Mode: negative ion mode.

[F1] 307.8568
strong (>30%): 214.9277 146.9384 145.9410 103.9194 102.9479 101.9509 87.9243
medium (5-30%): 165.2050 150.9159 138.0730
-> Reads as inorganic or metal-containing ion. Confidence 0.80. RT = 2.1 min Collision energy 30.

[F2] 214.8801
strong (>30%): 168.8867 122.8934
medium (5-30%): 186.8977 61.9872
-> Reads as inorganic or metal-containing ion. Confidence 0.80. RT = 2.1 min Collision energy 30.

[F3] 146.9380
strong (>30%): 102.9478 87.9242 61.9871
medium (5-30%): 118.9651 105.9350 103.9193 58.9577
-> Reads as inorganic or metal-containing ion. Confidence 0.80. RT = 2.1 min Collision energy 30.

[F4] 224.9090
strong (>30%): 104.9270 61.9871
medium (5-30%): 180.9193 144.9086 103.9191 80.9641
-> Reads as inorganic or metal-containing ion. Confidence 0.80. RT = 2.1 min Collision energy 30.

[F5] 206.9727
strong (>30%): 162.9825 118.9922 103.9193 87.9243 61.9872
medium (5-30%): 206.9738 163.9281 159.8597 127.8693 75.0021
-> Reads as inorganic or metal-containing ion. Confidence 0.80. RT = 2.1 min Collision energy 30.

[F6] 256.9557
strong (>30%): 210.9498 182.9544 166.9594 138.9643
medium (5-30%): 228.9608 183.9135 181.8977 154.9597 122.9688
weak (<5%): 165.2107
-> Reads as inorganic or metal-containing ion. Confidence 0.80. RT = 2.1 min Collision energy 30.

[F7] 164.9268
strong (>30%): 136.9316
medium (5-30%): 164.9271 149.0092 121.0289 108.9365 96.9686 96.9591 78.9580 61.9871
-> Reads as inorganic or metal-containing ion. Confidence 0.80. RT = 2.1 min Collision energy 30.

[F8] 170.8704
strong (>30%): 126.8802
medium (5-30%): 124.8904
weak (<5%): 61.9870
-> Reads as inorganic or metal-containing ion. Confidence 0.80. The spectrum may be mixed. RT = 2.1 min Collision energy 30.

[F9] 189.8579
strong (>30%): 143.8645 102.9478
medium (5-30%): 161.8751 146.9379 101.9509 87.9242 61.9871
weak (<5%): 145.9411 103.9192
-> Reads as inorganic or metal-containing ion. Confidence 0.80. RT = 2.1 min Collision energy 30.

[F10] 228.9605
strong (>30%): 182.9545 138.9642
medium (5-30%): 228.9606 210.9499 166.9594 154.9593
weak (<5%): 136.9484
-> Reads as inorganic or metal-containing ion. Confidence 0.80. RT = 2.1 min Collision energy 30.

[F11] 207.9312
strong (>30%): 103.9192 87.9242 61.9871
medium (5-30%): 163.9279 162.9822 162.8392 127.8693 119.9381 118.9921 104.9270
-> Reads as inorganic or metal-containing ion. Confidence 0.80. The spectrum may be mixed. RT = 2.1 min Collision energy 30.

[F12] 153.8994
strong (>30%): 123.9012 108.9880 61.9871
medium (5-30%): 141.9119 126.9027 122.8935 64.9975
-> Reads as inorganic or metal-containing ion. Confidence 0.80. RT = 2.1 min Collision energy 30.

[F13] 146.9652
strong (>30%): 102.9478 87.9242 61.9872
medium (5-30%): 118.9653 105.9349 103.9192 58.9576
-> Reads as inorganic or metal-containing ion. Confidence 0.80. The spectrum may be mixed. RT = 2.1 min Collision energy 30.

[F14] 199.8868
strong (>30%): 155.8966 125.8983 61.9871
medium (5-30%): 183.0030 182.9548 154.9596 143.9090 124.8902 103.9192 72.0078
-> Reads as inorganic or metal-containing ion. Confidence 0.80. The spectrum may be mixed. RT = 2.1 min Collision energy 30.

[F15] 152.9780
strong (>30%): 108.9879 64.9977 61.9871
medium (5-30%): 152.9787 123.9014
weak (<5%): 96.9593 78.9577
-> Reads as inorganic or metal-containing ion. Confidence 0.80. RT = 2.1 min Collision energy 30.

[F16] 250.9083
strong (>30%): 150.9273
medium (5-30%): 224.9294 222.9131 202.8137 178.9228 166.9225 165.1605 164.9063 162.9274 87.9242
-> Reads as inorganic or metal-containing ion. This scan alone may not settle the call. Confidence 0.78. RT = 2.1 min Collision energy 30.

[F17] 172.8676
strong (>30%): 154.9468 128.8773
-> Reads as inorganic or metal-containing ion. This scan alone may not settle the call. Confidence 0.78. RT = 2.1 min Collision energy 30.

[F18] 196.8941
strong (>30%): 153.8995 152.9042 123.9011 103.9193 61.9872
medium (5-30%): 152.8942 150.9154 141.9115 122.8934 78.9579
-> Reads as inorganic or metal-containing ion. Confidence 0.80. RT = 2.1 min Collision energy 30.

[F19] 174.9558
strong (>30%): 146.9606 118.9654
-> Reads as inorganic or metal-containing ion. Confidence 0.80. RT = 2.1 min Collision energy 30.

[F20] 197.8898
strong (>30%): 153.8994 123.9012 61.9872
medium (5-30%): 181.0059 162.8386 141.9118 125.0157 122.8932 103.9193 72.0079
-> Reads as inorganic or metal-containing ion. Confidence 0.80. RT = 2.1 min Collision energy 30.

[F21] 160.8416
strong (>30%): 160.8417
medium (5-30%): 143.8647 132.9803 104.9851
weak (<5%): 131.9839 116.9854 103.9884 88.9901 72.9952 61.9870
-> Reads as inorganic or metal-containing ion. Confidence 0.80. RT = 2.1 min Collision energy 30.

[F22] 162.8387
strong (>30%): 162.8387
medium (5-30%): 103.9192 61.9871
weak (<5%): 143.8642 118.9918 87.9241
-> Reads as inorganic or metal-containing ion. Confidence 0.80. RT = 2.2 min Collision energy 30.

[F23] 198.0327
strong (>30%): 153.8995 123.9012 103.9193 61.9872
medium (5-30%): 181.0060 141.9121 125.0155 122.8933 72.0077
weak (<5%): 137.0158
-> Composition C9H9ClNO2-; not identified further. Much of the strong signal is not assigned to this ion. The spectrum may be mixed. RT = 2.2 min Collision energy 30.

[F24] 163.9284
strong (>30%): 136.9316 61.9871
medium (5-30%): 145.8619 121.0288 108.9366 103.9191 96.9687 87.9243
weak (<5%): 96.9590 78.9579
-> Reads as inorganic or metal-containing ion. Confidence 0.80. RT = 2.2 min Collision energy 30.

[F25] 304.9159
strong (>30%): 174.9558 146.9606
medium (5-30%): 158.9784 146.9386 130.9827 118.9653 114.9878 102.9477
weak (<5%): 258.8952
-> Reads as inorganic or metal-containing ion. Confidence 0.80. RT = 2.2 min Collision energy 30.

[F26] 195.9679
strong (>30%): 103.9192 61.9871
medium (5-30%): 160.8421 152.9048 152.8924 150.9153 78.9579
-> Reads as inorganic or metal-containing ion. Confidence 0.80. The spectrum may be mixed. RT = 2.2 min Collision energy 30.

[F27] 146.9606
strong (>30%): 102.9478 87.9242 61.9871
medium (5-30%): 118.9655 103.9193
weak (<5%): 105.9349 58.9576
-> Reads as inorganic or metal-containing ion. Confidence 0.80. The spectrum may be mixed. RT = 2.2 min Collision energy 30.

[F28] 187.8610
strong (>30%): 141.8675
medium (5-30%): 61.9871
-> Reads as inorganic or metal-containing ion. Confidence 0.80. RT = 2.2 min Collision energy 30.

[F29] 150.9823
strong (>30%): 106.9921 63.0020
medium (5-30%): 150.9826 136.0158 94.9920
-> Best ion formula, uncertain: C2H3N2O4S-. Confidence 0.64. RT = 2.2 min Collision energy 30.

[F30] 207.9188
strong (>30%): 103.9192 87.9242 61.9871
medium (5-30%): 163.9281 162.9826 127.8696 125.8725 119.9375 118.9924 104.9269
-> Reads as inorganic or metal-containing ion. Confidence 0.80. The spectrum may be mixed. RT = 2.2 min Collision energy 30.

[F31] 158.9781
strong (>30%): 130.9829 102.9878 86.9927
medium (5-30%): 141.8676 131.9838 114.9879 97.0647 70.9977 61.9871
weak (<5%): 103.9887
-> Reads as magnesium adduct ion (MgC3H3O6-). This scan alone may not settle the call. Confidence 0.84. RT = 2.2 min Collision energy 30.

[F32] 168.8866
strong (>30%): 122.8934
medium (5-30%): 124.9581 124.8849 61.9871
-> Reads as inorganic or metal-containing ion. Confidence 0.80. RT = 2.2 min Collision energy 30.

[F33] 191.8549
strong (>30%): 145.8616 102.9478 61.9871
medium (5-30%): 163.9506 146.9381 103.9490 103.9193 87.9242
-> Reads as inorganic or metal-containing ion. Confidence 0.80. The spectrum may be mixed. RT = 2.2 min Collision energy 30.

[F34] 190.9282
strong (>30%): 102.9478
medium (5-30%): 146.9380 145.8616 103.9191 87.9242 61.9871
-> Reads as inorganic or metal-containing ion. Confidence 0.80. RT = 2.2 min Collision energy 30.

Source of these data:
Organism: Homo sapiens
MS platform: Thermo Q Exactive Orbitrap
Method: negative mode, reversed phase
Material: cultured cells
Time: 24 h
Strain: 5637 bladder cancer cell line
This injection: sample source: 5637 cells; chromatography: Reversed phase; Acquity UPLC HSS T3 (150 x 2.1mm,1.8um)
Data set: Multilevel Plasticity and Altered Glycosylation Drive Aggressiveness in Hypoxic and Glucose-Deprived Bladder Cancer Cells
